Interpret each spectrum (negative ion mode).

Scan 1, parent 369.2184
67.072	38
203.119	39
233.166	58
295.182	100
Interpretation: Ion formula probably C22H29N2O3-. This scan alone may not settle the call. It comes off at 4.7 min. Collision energy 21.5.
Assigned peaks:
- 203.119 C12H15N2O- (C10H14O2 lost)
- 233.166 C14H21N2O- (C8H8O2 lost)
- 295.182 C19H23N2O- (C3H6O2 lost)

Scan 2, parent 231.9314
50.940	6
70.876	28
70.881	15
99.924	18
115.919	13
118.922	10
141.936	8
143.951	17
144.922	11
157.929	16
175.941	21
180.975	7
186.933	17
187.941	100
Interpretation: Likely inorganic or metal-containing ion. It comes off at 4.7 min. Collision energy 21.5.

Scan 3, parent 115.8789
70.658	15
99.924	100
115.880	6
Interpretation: Likely inorganic or metal-containing ion. This scan alone may not settle the call. The spectrum may be mixed. It comes off at 4.7 min. Collision energy 21.5.

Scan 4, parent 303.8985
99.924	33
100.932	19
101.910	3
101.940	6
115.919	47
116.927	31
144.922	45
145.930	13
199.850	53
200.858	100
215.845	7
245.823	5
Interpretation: Likely inorganic or metal-containing ion. It comes off at 4.7 min. Collision energy 21.5.

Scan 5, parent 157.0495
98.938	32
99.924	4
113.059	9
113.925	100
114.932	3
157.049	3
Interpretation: Likely inorganic or metal-containing ion. The spectrum may be mixed. It comes off at 4.7 min. Collision energy 21.5.

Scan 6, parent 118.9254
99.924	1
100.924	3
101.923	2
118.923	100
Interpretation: Likely inorganic or metal-containing ion. It comes off at 4.7 min. Collision energy 21.5.

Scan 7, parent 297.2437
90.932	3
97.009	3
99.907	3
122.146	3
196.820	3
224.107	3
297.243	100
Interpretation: Ion formula probably C18H33O3-. It comes off at 4.7 min. Collision energy 21.5.

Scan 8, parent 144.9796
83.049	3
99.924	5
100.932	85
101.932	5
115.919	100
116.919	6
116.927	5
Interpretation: Likely inorganic or metal-containing ion. The spectrum may be mixed. It comes off at 4.7 min. Collision energy 21.5.

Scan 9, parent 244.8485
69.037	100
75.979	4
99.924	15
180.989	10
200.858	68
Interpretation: Likely inorganic or metal-containing ion. This scan alone may not settle the call. It comes off at 4.7 min. Collision energy 21.5.

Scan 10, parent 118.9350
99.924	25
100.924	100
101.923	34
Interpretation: Likely inorganic or metal-containing ion. This scan alone may not settle the call. The spectrum may be mixed. It comes off at 4.8 min. Collision energy 21.5.

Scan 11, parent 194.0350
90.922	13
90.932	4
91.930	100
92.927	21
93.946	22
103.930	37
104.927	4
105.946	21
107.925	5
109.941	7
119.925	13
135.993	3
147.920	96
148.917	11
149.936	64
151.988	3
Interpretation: Likely inorganic or metal-containing ion. The spectrum may be mixed. It comes off at 4.8 min. Collision energy 21.5.

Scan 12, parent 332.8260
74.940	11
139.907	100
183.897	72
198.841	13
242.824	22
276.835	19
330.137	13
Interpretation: Likely inorganic or metal-containing ion. It comes off at 4.8 min. Collision energy 21.5.

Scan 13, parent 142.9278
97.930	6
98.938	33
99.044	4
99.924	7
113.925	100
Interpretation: Likely inorganic or metal-containing ion. It comes off at 4.8 min. Collision energy 21.5.

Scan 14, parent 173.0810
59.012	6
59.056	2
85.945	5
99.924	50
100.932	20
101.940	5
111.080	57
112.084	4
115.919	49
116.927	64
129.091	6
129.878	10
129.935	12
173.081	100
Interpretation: Likely inorganic or metal-containing ion. It comes off at 4.8 min. Collision energy 21.5.

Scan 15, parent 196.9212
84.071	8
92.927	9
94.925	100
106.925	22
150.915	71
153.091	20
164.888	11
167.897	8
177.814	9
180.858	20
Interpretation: Likely inorganic or metal-containing ion. It comes off at 4.8 min. Collision energy 21.5.

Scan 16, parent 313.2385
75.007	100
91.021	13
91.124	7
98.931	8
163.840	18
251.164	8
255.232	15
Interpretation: Ion C18H33O4-, likely [M-H]- of C18H34O4; structure open. It comes off at 4.8 min. Collision energy 21.5.

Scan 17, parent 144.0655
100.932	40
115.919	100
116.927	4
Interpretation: Likely inorganic or metal-containing ion. It comes off at 4.8 min. Collision energy 21.5.

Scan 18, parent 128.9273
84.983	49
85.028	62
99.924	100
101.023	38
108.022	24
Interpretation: Likely inorganic or metal-containing ion. This scan alone may not settle the call. The spectrum may be mixed. It comes off at 4.8 min. Collision energy 21.5.

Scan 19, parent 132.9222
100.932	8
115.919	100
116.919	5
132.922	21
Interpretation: Likely inorganic or metal-containing ion. This scan alone may not settle the call. It comes off at 4.8 min. Collision energy 21.5.

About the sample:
Organism: Solanum lycopersicum
Acquired on: Thermo Q Exactive Plus Orbitrap
Study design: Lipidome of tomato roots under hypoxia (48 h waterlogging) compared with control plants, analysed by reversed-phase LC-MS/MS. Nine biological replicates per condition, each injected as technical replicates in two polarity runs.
Sample: method: C30 reversed phase, negative mode; strain: Moneymaker; treatment: hypoxia (48 h waterlogging); material: roots; extract: isopropanol/chloroform/methanol lipid extraction
Dataset: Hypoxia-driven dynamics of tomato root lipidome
